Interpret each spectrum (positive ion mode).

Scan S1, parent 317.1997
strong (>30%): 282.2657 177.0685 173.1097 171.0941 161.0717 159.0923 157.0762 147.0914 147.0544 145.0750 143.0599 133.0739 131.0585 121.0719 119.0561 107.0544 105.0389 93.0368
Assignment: Low-mass fragments fit 157.0762 C10H9N2+, 147.0914 C9H11N2+, 143.0599 C9H7N2+. No confident formula. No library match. Retention time: 4.7 min.

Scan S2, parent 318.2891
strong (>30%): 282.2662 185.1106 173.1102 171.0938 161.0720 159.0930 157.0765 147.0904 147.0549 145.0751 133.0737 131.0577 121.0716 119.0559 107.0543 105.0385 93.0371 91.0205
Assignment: Mass differences fit 2 H2O to 282.2662. No confident formula. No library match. Retention time: 4.7 min.

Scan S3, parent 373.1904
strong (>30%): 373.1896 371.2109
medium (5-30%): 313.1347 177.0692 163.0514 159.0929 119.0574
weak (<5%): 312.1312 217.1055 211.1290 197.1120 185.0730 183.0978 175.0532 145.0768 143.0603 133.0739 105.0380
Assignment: Low-mass fragments fit 143.0603 C9H7N2+. No confident formula. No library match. Retention time: 4.7 min.

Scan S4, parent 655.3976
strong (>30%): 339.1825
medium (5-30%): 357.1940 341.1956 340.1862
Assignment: Ion formula C40H56NaO6+; adduct and structure open. Retention time: 4.8 min.

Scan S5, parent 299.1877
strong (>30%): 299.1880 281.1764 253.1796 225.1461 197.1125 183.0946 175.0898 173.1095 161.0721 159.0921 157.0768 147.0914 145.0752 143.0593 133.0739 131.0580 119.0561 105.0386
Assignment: Mass differences fit H2O to 281.1764. Low-mass fragments fit 159.0921 C10H11N2+, 147.0914 C9H11N2+. No confident formula. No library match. Retention time: 4.9 min.

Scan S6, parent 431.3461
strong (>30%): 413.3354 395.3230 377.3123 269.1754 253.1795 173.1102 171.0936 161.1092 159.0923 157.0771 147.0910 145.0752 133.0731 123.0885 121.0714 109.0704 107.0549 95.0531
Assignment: Mass differences fit H2O to 413.3354, 2 H2O to 395.3230. No confident formula. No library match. Retention time: 4.9 min.

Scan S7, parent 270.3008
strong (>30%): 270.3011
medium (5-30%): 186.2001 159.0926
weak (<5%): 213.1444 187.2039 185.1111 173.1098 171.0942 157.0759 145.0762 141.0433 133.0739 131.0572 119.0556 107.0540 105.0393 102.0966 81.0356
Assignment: No confident formula. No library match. Retention time: 5.0 min.

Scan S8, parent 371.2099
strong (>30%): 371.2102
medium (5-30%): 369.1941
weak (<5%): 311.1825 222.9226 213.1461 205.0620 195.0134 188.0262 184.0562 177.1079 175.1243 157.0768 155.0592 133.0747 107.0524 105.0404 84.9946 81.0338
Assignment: Low-mass fragments fit 81.0338 C5H5O+. Tentative formulas, best first: C18H32N2O4P+ (41% of fragment height). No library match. Retention time: 5.1 min.

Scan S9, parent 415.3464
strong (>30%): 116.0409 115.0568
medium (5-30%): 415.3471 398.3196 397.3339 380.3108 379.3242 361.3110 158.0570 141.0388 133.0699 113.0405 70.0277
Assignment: Mass differences fit NH3 to 398.3196, 2 H2O to 379.3242. No confident formula. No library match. Retention time: 5.2 min.

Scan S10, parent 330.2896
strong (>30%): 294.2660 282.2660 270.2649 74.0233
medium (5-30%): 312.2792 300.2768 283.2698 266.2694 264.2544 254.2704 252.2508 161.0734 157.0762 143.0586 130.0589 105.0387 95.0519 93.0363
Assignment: Mass differences fit H2O to 312.2792. Low-mass fragments fit 74.0233 C2H4NO2+. No confident formula. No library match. Retention time: 5.2 min.

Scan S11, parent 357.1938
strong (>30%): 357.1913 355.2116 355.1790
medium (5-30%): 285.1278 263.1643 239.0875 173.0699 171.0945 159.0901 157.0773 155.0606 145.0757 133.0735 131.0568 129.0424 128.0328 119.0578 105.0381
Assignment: Low-mass fragments fit 155.0606 C10H7N2+, 145.0757 C9H9N2+. No confident formula. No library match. Retention time: 5.2 min.

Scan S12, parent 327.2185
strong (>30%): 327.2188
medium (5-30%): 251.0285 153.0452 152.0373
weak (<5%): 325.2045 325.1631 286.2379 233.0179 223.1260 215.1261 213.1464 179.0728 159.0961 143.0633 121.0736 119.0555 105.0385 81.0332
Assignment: Low-mass fragments fit 81.0332 C5H5O+. No confident formula. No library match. Retention time: 5.3 min.

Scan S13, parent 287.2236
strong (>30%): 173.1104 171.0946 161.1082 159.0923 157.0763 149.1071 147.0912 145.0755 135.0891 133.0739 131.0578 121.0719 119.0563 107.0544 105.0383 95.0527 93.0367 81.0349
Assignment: Low-mass fragments fit 157.0763 C10H9N2+, 149.1071 C9H13N2+, 147.0912 C9H11N2+, 145.0755 C9H9N2+. No confident formula. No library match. Retention time: 5.3 min.

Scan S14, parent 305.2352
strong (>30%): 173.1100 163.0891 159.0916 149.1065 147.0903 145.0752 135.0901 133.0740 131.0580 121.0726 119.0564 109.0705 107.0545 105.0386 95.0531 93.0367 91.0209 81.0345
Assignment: Low-mass fragments fit 159.0916 C10H11N2+. No confident formula. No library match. Retention time: 5.3 min.

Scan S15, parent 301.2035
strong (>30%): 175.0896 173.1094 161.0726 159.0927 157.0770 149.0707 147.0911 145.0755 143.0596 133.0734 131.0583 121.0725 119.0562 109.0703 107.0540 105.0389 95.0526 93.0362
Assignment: Low-mass fragments fit 145.0755 C9H9N2+. No confident formula. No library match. Retention time: 5.3 min.

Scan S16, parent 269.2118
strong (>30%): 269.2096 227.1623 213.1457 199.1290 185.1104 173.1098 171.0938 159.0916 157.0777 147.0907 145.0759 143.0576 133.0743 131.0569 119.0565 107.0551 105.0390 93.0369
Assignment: No confident formula. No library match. Retention time: 5.3 min.

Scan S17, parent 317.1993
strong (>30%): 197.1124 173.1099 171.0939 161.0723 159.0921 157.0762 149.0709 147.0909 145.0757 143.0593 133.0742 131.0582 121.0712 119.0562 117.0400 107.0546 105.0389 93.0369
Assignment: Low-mass fragments fit 159.0921 C10H11N2+, 157.0762 C10H9N2+, 145.0757 C9H9N2+. No confident formula. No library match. Retention time: 5.4 min.

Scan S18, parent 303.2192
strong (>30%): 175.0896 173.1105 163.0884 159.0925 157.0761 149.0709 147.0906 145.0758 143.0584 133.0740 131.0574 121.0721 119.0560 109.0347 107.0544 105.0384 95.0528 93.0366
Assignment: Low-mass fragments fit 157.0761 C10H9N2+, 145.0758 C9H9N2+. No confident formula. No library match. Retention time: 5.4 min.

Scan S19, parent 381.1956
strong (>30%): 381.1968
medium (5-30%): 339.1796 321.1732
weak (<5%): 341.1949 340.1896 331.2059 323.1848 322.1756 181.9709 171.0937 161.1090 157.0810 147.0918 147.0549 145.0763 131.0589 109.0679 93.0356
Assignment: Mass differences fit C2H4O2 to 321.1732. Low-mass fragments fit 147.0918 C9H11N2+, 147.0549 C8H7N2O+, 145.0763 C9H9N2+. No confident formula. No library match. Retention time: 5.5 min.

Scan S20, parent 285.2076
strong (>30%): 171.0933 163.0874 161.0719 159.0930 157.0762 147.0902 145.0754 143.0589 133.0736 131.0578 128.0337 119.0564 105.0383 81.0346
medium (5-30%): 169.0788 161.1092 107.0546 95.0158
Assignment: Low-mass fragments fit 157.0762 C10H9N2+. No confident formula. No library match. Retention time: 5.5 min.

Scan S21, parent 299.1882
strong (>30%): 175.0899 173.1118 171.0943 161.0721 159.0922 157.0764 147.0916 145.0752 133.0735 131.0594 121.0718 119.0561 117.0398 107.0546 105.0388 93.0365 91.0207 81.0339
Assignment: Low-mass fragments fit 157.0764 C10H9N2+, 147.0916 C9H11N2+, 81.0339 C5H5O+. No confident formula. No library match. Retention time: 5.5 min.

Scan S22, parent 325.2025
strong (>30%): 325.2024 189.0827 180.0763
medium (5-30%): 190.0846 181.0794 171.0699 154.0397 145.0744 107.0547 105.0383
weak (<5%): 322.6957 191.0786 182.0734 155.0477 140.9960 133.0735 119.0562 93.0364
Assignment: No confident formula. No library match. Retention time: 5.6 min.

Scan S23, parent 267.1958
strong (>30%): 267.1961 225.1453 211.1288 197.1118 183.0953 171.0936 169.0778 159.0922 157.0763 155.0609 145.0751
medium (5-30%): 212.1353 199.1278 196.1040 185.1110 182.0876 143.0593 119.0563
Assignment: No confident formula. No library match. Retention time: 5.6 min.

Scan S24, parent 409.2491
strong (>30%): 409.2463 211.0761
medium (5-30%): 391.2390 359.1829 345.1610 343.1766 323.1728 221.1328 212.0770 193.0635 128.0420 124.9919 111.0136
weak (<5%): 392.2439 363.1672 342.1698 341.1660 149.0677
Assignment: Tentative composition C25H33N2O3+. (p = 0.83). Retention time: 5.7 min.
Peaks:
  m/z 409.2463 precursor
  m/z 391.2390 C25H31N2O2+ loss of H2O
  m/z 221.1328 C17H17+
  m/z 211.0761 C14H11O2+

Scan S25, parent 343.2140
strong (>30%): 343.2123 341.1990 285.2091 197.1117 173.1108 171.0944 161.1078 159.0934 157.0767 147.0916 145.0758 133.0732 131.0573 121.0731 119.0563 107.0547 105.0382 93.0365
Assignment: Low-mass fragments fit 147.0916 C9H11N2+, 145.0758 C9H9N2+. No confident formula. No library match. Retention time: 5.7 min.

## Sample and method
Source: Lobophytum sp.
Acquired on: maXis
Material: soft coral extract
Project: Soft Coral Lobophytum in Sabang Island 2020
